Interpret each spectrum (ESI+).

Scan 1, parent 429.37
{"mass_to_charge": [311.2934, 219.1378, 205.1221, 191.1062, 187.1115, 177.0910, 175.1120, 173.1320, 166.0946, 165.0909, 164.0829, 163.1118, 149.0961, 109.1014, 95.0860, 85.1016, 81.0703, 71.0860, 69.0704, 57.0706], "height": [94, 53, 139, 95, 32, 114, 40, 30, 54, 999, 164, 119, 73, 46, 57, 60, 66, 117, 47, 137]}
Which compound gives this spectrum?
Fragments with one fitting formula: 163.1118 C11H15O+, 149.0961 C10H13O+, 95.0860 C7H11+, 85.1016 C6H13+, 81.0703 C6H9+, 71.0860 C5H11+. tR 10.5 min.

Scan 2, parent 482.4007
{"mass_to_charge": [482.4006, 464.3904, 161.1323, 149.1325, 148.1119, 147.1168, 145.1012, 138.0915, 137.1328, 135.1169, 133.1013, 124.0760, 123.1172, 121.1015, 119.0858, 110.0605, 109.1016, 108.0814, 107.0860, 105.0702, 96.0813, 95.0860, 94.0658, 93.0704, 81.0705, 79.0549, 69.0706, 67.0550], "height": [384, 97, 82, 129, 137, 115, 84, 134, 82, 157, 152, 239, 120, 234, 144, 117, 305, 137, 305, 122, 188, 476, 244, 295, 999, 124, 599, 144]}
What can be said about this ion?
Fragments with one fitting formula: 161.1323 C12H17+, 149.1325 C11H17+, 148.1119 C10H14N+, 138.0915 C8H12NO+, 137.1328 C10H17+, 124.0760 C7H10NO+, 119.0858 C9H11+, 110.0605 C6H8NO+, 109.1016 C8H13+, 108.0814 C7H10N+, 107.0860 C8H11+, 105.0702 C8H9+, 96.0813 C6H10N+, 95.0860 C7H11+, 94.0658 C6H8N+, 93.0704 C7H9+, 81.0705 C6H9+, 79.0549 C6H7+. tR 10.5 min.

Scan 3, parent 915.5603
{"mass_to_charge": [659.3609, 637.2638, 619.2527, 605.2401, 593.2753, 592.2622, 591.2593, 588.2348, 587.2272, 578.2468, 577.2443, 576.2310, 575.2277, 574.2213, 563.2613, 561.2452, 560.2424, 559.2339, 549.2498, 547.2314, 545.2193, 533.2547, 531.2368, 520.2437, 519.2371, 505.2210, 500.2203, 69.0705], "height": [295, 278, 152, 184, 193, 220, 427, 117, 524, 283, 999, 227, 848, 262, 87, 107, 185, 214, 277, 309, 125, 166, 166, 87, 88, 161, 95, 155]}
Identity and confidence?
Fragments with one fitting formula: 69.0705 C5H9+. tR 10.5 min.

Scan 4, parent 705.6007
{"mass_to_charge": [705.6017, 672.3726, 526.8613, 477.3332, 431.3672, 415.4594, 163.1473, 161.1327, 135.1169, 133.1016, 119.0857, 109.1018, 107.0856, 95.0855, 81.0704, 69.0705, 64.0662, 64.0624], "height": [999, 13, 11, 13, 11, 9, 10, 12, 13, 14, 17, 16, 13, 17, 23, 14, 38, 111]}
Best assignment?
Fragments with one fitting formula: 161.1327 C12H17+, 119.0857 C9H11+, 109.1018 C8H13+, 107.0856 C8H11+, 95.0855 C7H11+, 81.0704 C6H9+, 69.0705 C5H9+. tR 10.5 min.

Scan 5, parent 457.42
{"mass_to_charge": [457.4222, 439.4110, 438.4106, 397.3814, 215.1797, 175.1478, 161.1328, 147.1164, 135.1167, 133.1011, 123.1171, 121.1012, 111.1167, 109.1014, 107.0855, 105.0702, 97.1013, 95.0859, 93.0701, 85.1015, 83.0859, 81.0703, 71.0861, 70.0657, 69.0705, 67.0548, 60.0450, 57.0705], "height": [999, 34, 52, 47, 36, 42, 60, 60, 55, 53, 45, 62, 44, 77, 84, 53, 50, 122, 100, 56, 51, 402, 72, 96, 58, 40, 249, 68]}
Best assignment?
Fragments with one fitting formula: 161.1328 C12H17+, 111.1167 C8H15+, 109.1014 C8H13+, 107.0855 C8H11+, 105.0702 C8H9+, 97.1013 C7H13+, 95.0859 C7H11+, 93.0701 C7H9+, 85.1015 C6H13+, 83.0859 C6H11+, 81.0703 C6H9+, 71.0861 C5H11+, 70.0657 C4H8N+, 69.0705 C5H9+, 67.0548 C5H7+, 60.0450 C2H6NO+, 57.0705 C4H9+. Possible markers: 70.0657 (proline immonium). tR 10.4 min.

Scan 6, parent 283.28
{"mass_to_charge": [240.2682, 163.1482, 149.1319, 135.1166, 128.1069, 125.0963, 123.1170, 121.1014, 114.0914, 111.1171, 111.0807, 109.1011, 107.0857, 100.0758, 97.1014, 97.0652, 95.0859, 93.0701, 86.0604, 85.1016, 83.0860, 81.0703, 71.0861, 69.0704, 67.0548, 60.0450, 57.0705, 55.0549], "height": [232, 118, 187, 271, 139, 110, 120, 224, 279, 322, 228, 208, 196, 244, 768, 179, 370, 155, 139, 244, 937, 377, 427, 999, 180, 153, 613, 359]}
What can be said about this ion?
Fragments with one fitting formula: 83.0860 C6H11+, 81.0703 C6H9+, 71.0861 C5H11+, 69.0704 C5H9+, 67.0548 C5H7+, 60.0450 C2H6NO+, 57.0705 C4H9+, 55.0549 C4H7+. tR 10.4 min.

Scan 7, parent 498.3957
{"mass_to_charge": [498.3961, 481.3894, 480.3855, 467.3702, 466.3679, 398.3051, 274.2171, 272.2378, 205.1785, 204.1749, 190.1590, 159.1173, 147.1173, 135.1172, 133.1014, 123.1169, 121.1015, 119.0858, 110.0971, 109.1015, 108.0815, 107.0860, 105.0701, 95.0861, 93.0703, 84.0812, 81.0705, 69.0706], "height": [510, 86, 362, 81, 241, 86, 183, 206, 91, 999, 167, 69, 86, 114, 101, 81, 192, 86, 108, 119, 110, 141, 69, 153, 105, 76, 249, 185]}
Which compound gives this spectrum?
Fragments with one fitting formula: 159.1173 C12H15+, 119.0858 C9H11+, 110.0971 C7H12N+, 109.1015 C8H13+, 108.0815 C7H10N+, 107.0860 C8H11+, 105.0701 C8H9+, 95.0861 C7H11+, 93.0703 C7H9+, 84.0812 C5H10N+, 81.0705 C6H9+. tR 10.5 min.

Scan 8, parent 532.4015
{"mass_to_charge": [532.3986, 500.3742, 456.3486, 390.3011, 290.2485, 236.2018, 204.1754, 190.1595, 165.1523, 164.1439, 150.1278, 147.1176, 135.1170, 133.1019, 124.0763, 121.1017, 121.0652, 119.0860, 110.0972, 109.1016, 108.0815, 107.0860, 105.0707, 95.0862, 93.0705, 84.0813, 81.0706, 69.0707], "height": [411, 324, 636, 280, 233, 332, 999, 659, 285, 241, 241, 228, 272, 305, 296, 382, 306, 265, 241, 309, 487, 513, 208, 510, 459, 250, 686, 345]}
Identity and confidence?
Fragments with one fitting formula: 164.1439 C11H18N+, 150.1278 C10H16N+, 124.0763 C7H10NO+, 121.0652 C8H9O+, 119.0860 C9H11+, 109.1016 C8H13+, 107.0860 C8H11+, 95.0862 C7H11+, 93.0705 C7H9+, 84.0813 C5H10N+. Possible markers: 84.0813 (lysine or pipecolate immonium). tR 10.6 min.

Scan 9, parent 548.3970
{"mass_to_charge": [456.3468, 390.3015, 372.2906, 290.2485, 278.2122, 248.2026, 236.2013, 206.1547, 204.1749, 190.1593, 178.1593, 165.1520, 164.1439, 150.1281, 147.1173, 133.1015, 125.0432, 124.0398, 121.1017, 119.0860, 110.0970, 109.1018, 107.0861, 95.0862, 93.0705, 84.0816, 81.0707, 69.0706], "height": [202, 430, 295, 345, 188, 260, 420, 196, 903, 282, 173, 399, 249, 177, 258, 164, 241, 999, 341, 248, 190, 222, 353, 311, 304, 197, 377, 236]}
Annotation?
Fragments with one fitting formula: 164.1439 C11H18N+, 150.1281 C10H16N+, 124.0398 C6H6NO2+, 119.0860 C9H11+, 110.0970 C7H12N+, 109.1018 C8H13+, 107.0861 C8H11+, 95.0862 C7H11+, 93.0705 C7H9+, 69.0706 C5H9+. tR 10.6 min.

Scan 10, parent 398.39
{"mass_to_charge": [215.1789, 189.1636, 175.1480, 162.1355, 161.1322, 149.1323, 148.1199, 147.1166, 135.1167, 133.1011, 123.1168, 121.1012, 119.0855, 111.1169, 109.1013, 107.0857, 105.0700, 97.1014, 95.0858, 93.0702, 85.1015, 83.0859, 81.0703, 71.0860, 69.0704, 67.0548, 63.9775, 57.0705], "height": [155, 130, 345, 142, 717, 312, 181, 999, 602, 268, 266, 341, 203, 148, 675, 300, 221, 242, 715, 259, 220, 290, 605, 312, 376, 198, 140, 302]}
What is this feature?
Fragments with one fitting formula: 161.1322 C12H17+, 149.1323 C11H17+, 119.0855 C9H11+, 111.1169 C8H15+, 109.1013 C8H13+, 107.0857 C8H11+, 105.0700 C8H9+, 97.1014 C7H13+, 95.0858 C7H11+, 93.0702 C7H9+, 85.1015 C6H13+, 83.0859 C6H11+, 81.0703 C6H9+, 71.0860 C5H11+, 69.0704 C5H9+, 67.0548 C5H7+, 57.0705 C4H9+. tR 10.4 min.

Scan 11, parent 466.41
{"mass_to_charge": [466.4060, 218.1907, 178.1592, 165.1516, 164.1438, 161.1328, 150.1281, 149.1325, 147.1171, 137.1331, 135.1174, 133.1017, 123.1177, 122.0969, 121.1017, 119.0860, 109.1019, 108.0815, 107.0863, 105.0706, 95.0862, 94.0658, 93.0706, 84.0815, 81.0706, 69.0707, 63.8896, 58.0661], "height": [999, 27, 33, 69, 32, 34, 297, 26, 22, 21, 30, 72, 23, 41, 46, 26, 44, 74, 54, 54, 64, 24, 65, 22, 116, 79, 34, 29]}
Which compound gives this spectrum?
Fragments with one fitting formula: 164.1438 C11H18N+, 161.1328 C12H17+, 150.1281 C10H16N+, 149.1325 C11H17+, 137.1331 C10H17+, 122.0969 C8H12N+, 119.0860 C9H11+, 109.1019 C8H13+, 108.0815 C7H10N+, 107.0863 C8H11+, 105.0706 C8H9+, 95.0862 C7H11+, 94.0658 C6H8N+, 93.0706 C7H9+. tR 10.6 min.

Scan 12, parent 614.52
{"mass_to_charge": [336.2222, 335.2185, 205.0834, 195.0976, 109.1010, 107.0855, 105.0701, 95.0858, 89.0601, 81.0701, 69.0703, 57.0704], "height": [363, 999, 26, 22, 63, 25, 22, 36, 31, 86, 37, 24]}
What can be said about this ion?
Fragments with one fitting formula: 109.1010 C8H13+, 81.0701 C6H9+. tR 10.4 min.

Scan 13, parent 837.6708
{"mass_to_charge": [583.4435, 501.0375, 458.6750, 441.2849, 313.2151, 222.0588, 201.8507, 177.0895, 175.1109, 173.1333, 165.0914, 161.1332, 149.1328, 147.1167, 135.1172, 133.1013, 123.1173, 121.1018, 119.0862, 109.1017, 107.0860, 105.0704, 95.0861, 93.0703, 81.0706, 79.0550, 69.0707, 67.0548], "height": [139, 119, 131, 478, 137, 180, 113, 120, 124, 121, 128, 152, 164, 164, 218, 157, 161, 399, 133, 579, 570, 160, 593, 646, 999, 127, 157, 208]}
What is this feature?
Fragments with one fitting formula: 173.1333 C13H17+, 165.0914 C10H13O2+, 161.1332 C12H17+, 149.1328 C11H17+, 119.0862 C9H11+, 109.1017 C8H13+, 107.0860 C8H11+, 105.0704 C8H9+, 95.0861 C7H11+, 93.0703 C7H9+, 67.0548 C5H7+. tR 10.4 min.

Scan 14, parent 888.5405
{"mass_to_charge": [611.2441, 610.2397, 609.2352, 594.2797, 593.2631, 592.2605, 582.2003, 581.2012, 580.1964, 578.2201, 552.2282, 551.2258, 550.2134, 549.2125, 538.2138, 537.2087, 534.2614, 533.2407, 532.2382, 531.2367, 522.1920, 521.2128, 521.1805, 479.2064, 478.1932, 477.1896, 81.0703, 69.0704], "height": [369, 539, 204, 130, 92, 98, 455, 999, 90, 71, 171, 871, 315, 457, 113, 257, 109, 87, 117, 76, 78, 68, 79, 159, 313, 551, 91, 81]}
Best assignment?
Fragments with one fitting formula: 81.0703 C6H9+, 69.0704 C5H9+. tR 10.4 min.

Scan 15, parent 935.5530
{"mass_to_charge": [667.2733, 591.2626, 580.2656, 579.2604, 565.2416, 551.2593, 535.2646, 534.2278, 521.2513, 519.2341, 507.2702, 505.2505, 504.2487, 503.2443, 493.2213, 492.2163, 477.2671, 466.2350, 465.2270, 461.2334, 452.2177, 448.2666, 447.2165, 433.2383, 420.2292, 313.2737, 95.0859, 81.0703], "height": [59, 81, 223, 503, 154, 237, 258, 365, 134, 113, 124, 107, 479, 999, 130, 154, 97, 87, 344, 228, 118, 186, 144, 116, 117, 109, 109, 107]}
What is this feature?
Fragments with one fitting formula: 95.0859 C7H11+, 81.0703 C6H9+. tR 10.5 min.

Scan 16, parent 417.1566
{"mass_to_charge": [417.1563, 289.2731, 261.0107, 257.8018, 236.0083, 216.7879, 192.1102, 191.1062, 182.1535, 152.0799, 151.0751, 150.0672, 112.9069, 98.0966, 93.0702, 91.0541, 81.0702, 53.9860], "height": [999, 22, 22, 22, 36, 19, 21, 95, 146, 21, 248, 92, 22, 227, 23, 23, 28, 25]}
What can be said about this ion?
Fragments with one fitting formula: 98.0966 C6H12N+, 93.0702 C7H9+, 91.0541 C7H7+, 81.0702 C6H9+. tR 10.4 min.

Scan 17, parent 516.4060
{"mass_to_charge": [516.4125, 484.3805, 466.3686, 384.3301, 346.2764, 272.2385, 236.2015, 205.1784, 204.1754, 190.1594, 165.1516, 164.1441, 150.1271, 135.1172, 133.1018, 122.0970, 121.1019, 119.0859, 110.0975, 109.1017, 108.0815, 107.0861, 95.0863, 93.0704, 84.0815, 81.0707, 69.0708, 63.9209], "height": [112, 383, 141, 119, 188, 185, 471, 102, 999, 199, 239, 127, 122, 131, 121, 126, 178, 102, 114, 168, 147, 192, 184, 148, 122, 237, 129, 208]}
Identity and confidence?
Fragments with one fitting formula: 164.1441 C11H18N+, 122.0970 C8H12N+, 119.0859 C9H11+, 109.1017 C8H13+, 108.0815 C7H10N+, 107.0861 C8H11+, 95.0863 C7H11+, 93.0704 C7H9+. tR 10.5 min.

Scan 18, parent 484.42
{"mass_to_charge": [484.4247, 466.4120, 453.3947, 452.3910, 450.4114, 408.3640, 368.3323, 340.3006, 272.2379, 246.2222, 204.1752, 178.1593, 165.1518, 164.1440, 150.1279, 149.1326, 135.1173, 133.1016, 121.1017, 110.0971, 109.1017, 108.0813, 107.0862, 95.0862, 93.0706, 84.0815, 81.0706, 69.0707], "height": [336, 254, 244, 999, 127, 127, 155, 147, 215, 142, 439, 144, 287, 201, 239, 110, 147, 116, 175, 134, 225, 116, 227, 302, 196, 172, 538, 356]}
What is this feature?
Fragments with one fitting formula: 164.1440 C11H18N+, 150.1279 C10H16N+, 149.1326 C11H17+, 110.0971 C7H12N+, 109.1017 C8H13+, 108.0813 C7H10N+, 107.0862 C8H11+, 95.0862 C7H11+, 84.0815 C5H10N+. Possible markers: 84.0815 (lysine or pipecolate immonium). tR 10.6 min.

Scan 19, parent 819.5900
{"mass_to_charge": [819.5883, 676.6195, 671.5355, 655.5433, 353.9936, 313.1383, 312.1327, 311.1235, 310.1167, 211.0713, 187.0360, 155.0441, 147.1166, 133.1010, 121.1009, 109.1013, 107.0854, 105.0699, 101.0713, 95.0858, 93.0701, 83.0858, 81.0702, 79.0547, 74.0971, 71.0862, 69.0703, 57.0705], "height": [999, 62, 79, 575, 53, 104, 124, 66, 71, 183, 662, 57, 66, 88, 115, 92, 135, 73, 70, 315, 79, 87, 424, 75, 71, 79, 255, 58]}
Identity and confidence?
Fragments with one fitting formula: 109.1013 C8H13+, 107.0854 C8H11+, 105.0699 C8H9+, 101.0713 C4H9N2O+, 95.0858 C7H11+, 93.0701 C7H9+, 83.0858 C6H11+, 81.0702 C6H9+, 79.0547 C6H7+, 74.0971 C4H12N+, 71.0862 C5H11+, 69.0703 C5H9+, 57.0705 C4H9+. tR 10.4 min.

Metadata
Source: Euphorbiaceae
Acquired on: Q-Exactive Plus
Preparation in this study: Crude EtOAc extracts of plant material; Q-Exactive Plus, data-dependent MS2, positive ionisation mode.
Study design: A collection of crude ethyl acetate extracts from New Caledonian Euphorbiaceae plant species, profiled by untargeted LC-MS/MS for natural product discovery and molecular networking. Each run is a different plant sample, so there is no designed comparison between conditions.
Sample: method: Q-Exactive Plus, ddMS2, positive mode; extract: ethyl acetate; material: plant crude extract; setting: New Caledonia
Title: New Caledonian Euphorbiaceae part1
